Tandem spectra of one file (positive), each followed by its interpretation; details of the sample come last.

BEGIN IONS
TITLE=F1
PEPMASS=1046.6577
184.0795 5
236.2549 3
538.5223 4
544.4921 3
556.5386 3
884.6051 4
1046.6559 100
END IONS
Ion formula probably C52H97NNaO18+. Observed at 8.0 min.

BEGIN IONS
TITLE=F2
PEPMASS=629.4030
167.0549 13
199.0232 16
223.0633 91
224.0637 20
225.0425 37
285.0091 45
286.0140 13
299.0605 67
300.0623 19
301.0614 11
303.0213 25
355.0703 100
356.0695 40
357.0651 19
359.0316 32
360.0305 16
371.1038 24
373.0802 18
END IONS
Likely siloxane background ion. Observed at 8.1 min.

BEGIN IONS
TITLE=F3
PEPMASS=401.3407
95.0856 17 C7H11+
109.1008 10 C8H13+
121.1028 6
135.1163 7 C10H15+
145.1018 9 C11H13+
147.1168 6 C11H15+
157.1006 11 C12H13+
159.1173 13 C12H15+
163.1121 7 C11H15O+
175.1111 21 C12H15O+
189.1264 8 C13H17O+
247.2404 6
253.1924 6
271.2059 6 C19H27O+
365.3206 15 C27H41+ (2 H2O lost)
383.3328 30
384.3354 7
401.3414 100 C27H45O2+ precursor
END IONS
Likely formula C27H44O2 ([M+H]+, ion C27H45O2+). Likely class: Steroids and steroid derivatives. Observed at 8.0 min.
Chance of each structure for C27H44O2 [M+H]+: 7-Oxocholesterol, CC(C)CCCC(C)C1CCC2C3C(=O)C=C4CC(O)CCC4(C)C3CCC12C: 0.34; CC(C)CCCC(C)C1CCC2C3CCC45OC4C(=O)CCC5(C)C3CCC12C: 0.09; CC(C)CCCC(C)C1CC(O)C2C3CC=C4CC(=O)CCC4(C)C3CCC12C: 0.08; alfacalcidol, C=C1C(=CC=C2CCCC3(C)C2CCC3C(C)CCCC(C)C)CC(O)CC1O: 0.06; CC(C)CCCC(C)C1CCC2C3C(=O)C=C4CCCC(O)C4(C)C3CCC12C: 0.05; not listed: 0.38

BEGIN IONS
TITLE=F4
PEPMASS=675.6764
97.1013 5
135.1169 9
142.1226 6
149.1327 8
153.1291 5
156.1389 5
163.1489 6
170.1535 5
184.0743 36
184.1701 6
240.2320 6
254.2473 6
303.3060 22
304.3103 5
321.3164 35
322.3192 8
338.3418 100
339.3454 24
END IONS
The ion at 338.3418 would be the monomer if this is a proton-bound dimer. Fragments with one fitting formula: 170.1535 C10H20NO+, 149.1327 C11H17+, 142.1226 C8H16NO+, 135.1169 C10H15+, 97.1013 C7H13+. Observed at 8.3 min.

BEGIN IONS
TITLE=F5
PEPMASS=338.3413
95.0860 61 C7H11+
97.0652 46 C6H9O+
97.1025 75
100.0768 47
107.0855 64 C8H11+
109.1011 47 C8H13+
111.0809 61 C7H11O+
114.0920 70 C6H12NO+
121.1015 85 C9H13+
125.0966 45 C8H13O+
128.1066 44 C7H14NO+
135.1170 100 C10H15+
139.1122 47 C9H15O+
149.1329 70 C11H17+
163.1489 42 C12H19+
303.3054 56 C22H39+ (H2O + NH3 lost)
321.3156 47 C22H41O+ (NH3 lost)
338.3422 93 C22H44NO+ precursor
END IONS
Likely formula C22H43NO ([M+H]+, ion C22H44NO+). Observed at 8.2 min.

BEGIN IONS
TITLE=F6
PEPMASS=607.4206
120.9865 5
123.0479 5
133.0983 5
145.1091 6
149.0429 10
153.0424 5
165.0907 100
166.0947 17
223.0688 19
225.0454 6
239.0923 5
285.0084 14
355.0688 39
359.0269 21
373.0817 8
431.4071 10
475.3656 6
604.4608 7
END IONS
Ion formula probably C35H59O8+. Some main peaks are unassigned, so the spectrum may be mixed. Observed at 8.1 min.

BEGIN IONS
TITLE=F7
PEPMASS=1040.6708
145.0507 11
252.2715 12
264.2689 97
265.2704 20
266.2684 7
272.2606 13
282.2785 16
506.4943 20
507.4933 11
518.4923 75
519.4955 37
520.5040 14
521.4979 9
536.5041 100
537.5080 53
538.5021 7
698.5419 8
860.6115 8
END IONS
Ion formula probably C52H98NO19+. Observed at 7.8 min.

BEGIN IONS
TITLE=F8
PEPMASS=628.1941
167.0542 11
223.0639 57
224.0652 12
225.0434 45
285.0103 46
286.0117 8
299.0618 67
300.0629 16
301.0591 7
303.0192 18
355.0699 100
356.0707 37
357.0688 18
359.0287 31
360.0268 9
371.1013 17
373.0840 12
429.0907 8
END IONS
Likely siloxane background ion. Observed at 8.1 min.

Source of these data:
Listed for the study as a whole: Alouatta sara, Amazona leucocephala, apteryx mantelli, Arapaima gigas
Mass spectrometer: maXis
Method: positive ESI, C18, maXis qTOF
Order: charadriiformes
Extract: methanol (100%)
Material: gall bladder
Data set: BileAcid - AnimalExtracts 88 positive
